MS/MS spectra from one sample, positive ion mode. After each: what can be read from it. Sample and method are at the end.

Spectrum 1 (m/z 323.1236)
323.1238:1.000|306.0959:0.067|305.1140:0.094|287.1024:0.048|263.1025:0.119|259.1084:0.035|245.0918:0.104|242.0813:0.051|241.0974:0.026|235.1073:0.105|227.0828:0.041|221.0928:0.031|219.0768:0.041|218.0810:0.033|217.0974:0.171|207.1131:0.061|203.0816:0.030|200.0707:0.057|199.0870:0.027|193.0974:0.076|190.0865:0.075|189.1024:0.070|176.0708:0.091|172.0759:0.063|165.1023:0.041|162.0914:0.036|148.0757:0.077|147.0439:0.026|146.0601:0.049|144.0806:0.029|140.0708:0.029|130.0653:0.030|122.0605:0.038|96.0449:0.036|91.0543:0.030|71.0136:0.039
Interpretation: Mass differences fit H2O to 305.1140, 2 H2O to 287.1024, C2H4O2 to 263.1025, CH2O2 + H2O to 259.1084. Tentative composition C15H19N2O6+. Confidence 0.79. Collision energy 27.5.

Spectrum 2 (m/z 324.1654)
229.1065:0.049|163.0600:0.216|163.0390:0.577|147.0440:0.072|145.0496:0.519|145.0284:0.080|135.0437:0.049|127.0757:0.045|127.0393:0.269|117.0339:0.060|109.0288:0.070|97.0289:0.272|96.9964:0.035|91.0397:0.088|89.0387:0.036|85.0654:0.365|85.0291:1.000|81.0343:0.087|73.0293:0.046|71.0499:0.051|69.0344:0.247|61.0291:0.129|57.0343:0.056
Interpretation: C13H26NO8+; most likely C13H22O8 as [M+NH4]+. No structure assigned. Confidence 0.89. Collision energy 27.5.

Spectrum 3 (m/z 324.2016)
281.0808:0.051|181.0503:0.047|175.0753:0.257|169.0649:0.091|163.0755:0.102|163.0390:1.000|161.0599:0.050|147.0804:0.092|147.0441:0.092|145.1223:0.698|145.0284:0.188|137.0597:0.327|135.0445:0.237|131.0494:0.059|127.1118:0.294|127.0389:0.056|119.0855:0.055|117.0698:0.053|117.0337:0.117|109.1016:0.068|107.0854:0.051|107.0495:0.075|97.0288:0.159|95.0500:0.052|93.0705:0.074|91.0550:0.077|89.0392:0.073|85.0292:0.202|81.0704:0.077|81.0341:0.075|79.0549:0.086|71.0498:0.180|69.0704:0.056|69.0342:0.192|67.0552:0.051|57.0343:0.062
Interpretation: Tentative composition C14H30NO7+. Confidence 0.60. Collision energy 27.5.

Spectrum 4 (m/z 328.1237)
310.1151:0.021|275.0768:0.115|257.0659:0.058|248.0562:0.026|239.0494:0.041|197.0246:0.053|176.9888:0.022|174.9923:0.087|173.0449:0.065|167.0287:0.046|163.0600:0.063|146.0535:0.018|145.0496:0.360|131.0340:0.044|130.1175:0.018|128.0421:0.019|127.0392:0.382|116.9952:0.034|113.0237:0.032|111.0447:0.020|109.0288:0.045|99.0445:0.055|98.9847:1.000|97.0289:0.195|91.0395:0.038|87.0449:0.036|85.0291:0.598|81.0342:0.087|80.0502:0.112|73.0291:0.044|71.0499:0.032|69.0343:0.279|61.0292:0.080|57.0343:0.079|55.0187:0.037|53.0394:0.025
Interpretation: C11H22NO10+; most likely C11H18O10 as [M+NH4]+. No structure assigned. Confidence 0.96. Collision energy 27.5.

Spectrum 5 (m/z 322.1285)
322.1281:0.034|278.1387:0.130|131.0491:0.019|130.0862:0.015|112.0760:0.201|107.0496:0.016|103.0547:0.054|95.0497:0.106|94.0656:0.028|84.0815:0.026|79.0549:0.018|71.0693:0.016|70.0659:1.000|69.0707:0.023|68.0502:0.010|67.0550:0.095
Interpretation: Mass differences fit CO2 to 278.1387. C16H20NO6+; most likely C16H19NO6 as [M+H]+. No structure assigned. Confidence 0.81. Collision energy 27.5.

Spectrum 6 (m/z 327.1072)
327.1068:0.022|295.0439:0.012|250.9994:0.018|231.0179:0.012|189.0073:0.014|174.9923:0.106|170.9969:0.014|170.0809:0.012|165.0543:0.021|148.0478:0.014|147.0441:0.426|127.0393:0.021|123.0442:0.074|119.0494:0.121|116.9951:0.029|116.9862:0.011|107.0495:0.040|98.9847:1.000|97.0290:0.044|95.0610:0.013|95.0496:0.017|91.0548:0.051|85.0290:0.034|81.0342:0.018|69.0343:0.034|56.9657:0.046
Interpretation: Mass differences fit C6H12O6 to 147.0441. Assigned ions: 147.0441 C9H7O2+, 119.0494 C8H7O+. Ion formula C15H19O8+; adduct and structure open. Some main peaks are unassigned, so the spectrum may be mixed. Collision energy 27.5.

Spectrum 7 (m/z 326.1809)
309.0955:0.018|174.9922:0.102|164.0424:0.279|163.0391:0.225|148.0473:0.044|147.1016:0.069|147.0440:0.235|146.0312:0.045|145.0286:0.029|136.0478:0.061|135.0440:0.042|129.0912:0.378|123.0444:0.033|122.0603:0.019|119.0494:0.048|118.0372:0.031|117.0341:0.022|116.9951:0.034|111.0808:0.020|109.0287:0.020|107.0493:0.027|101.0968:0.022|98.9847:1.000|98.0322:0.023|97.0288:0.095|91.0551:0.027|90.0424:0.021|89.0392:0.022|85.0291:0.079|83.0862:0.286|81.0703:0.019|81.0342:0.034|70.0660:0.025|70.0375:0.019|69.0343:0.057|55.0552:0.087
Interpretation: Tentative composition C13H28NO8+. The call may need more than this one scan. Some main peaks are unassigned, so the spectrum may be mixed. Collision energy 27.5.

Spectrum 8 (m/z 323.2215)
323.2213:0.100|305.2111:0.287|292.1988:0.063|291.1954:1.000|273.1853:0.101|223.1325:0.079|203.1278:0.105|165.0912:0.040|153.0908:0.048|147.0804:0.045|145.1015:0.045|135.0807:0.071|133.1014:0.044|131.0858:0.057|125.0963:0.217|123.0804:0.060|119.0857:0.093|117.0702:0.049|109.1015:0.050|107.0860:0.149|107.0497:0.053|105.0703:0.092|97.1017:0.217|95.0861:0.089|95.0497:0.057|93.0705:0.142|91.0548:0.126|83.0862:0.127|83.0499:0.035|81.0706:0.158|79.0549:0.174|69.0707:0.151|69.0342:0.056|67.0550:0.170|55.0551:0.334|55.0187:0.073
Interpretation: Mass differences fit H2O to 305.2111, CH4O to 291.1954. A weak lead: FA 18:4;O2 methyl ester, C19H30O4, [M+H]+. Confidence 0.69. Collision energy 27.5.

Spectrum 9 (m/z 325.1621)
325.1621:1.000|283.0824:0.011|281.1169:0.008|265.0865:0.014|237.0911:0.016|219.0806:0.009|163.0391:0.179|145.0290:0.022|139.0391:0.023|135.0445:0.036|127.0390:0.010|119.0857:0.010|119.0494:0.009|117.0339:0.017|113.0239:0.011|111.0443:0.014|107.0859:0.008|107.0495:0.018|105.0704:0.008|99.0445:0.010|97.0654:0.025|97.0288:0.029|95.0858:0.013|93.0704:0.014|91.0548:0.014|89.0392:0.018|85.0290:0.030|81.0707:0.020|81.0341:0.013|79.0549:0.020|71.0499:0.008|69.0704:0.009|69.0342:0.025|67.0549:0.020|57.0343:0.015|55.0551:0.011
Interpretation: Tentative composition C15H26NaO6+. The call may need more than this one scan. Confidence 0.59. Collision energy 27.5.

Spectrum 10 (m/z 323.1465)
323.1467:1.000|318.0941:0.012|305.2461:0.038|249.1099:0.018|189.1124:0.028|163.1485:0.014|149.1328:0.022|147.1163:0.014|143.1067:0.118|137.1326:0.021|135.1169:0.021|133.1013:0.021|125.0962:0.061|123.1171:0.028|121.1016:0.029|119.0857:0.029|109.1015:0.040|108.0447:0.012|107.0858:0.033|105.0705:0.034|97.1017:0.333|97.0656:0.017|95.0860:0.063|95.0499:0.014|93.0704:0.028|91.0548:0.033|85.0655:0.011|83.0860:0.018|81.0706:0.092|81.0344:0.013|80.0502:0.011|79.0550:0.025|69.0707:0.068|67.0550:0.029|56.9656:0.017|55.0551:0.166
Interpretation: By mass alone: 143.1067 C8H15O2+, 97.1017 C7H13+, 81.0706 C6H9+. Collision energy 27.5.

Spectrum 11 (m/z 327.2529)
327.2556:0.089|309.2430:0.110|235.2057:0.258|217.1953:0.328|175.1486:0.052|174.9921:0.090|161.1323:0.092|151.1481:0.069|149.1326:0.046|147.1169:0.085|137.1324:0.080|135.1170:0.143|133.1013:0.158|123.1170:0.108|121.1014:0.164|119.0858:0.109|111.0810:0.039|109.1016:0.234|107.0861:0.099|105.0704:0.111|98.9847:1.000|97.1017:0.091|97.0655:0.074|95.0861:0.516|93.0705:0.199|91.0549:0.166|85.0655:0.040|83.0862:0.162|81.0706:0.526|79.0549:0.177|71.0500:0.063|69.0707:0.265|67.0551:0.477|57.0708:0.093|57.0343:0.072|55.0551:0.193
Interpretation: Mass differences fit H2O to 309.2430. Ion formula C19H35O4+; adduct and structure open. Confidence 0.99. Collision energy 27.5.

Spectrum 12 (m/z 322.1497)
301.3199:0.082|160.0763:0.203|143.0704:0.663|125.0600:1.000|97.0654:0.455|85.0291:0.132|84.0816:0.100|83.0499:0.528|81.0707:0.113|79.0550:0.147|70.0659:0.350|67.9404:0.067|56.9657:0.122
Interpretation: Tentative composition C13H24NO8+. Confidence 0.90. Collision energy 27.5.

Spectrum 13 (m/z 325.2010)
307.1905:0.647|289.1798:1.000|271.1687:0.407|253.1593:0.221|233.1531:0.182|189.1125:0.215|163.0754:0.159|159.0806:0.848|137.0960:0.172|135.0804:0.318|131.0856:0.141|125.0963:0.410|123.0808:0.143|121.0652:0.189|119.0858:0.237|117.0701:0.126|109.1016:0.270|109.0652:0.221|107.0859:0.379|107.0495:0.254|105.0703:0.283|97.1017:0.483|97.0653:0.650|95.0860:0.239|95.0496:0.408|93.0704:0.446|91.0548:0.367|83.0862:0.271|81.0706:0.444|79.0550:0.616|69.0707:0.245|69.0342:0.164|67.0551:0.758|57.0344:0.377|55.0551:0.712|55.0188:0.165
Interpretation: Mass differences fit H2O to 307.1905, 2 H2O to 289.1798. C18H29O5+; most likely C18H28O5 as [M+H]+. No structure assigned. Confidence 0.82. Collision energy 27.5.

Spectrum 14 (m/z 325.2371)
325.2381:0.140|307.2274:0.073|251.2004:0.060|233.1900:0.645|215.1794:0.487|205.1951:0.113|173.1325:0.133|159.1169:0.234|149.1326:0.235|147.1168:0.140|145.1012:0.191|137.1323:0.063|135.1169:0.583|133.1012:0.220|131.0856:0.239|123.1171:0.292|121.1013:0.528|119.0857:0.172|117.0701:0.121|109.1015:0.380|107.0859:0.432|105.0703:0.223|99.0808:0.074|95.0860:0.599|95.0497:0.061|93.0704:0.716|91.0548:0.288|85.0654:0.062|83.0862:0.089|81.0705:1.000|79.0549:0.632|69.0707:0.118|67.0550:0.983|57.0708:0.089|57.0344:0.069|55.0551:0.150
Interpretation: Probably MG 16:3, C19H32O4, as [M+H]+. Confidence 0.85. Collision energy 27.5.

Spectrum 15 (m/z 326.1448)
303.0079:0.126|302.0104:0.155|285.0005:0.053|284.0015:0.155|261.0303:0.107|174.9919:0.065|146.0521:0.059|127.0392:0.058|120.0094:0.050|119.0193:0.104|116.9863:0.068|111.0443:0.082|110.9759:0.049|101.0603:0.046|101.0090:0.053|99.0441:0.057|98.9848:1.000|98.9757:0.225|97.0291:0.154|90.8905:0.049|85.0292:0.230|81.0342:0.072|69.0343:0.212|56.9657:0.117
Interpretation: By mass alone: 111.0443 C6H7O2+, 97.0291 C5H5O2+, 85.0292 C4H5O2+. Collision energy 27.5.

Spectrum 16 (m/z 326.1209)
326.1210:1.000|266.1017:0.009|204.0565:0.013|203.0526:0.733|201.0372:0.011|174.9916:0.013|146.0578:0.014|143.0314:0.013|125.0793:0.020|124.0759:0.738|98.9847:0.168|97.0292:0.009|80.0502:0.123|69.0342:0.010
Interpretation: Tentative composition C13H21NNaO7+. Confidence 0.79. Collision energy 27.5.

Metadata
Species named by the depositors: Lygodium japonicum
MS platform: Q Exactive
Title: Reference metabolome of Lygodium japonicum, several tissues, redundant spectra removed
